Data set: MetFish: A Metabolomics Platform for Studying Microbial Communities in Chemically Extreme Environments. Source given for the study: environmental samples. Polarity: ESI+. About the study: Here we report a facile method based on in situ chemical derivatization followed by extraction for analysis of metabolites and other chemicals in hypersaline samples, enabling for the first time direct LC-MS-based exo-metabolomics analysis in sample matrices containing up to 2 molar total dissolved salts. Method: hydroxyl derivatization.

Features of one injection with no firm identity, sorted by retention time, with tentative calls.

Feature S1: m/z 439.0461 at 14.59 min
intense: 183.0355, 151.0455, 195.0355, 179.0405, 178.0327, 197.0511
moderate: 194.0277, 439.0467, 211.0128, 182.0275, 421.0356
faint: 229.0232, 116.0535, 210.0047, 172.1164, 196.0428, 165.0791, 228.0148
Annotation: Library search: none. Tentative formulas, best first: C17H15N2O10S+ (score 0.10, explains 95%).

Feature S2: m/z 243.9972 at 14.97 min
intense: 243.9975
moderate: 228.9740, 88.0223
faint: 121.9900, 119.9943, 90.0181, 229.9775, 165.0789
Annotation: Likely formula C9H10BrNO2 ([M+H]+, ion C9H11BrNO2+). Class: Benzene and substituted derivatives.
Chance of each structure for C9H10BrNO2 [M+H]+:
3-bromo-5-(dimethylamino)benzoic acid, CN(C)c1cc(Br)cc(C(=O)O)c1: 0.07
3-bromo-4-(dimethylamino)benzoic acid, CN(C)c1ccc(C(=O)O)cc1Br: 0.05
2-bromo-5-(dimethylamino)benzoic acid, CN(C)c1ccc(Br)c(C(=O)O)c1: 0.05
not listed: 0.83
Assigned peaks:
m/z 228.9740 C8H8BrNO2+•
m/z 243.9975 precursor

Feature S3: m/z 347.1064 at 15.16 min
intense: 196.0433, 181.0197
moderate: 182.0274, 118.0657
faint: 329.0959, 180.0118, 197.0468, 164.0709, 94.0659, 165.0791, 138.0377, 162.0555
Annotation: Likely formula C17H18N2O4S ([M+H]+, ion C17H19N2O4S+).
Assigned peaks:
m/z 94.0659 C6H8N+
m/z 118.0657 C8H8N+
m/z 138.0377 C7H8NS+
m/z 162.0555 C9H8NO2+ (loss of C8H11NO2S)
m/z 164.0709 C9H10NO2+ (loss of C8H9NO2S)
m/z 180.0118 C8H6NO2S+ (loss of C9H13NO2)
m/z 181.0197 C8H7NO2S+•
m/z 182.0274 C8H8NO2S+ (loss of C9H11NO2)
m/z 196.0433 C9H10NO2S+ (loss of C8H9NO2)
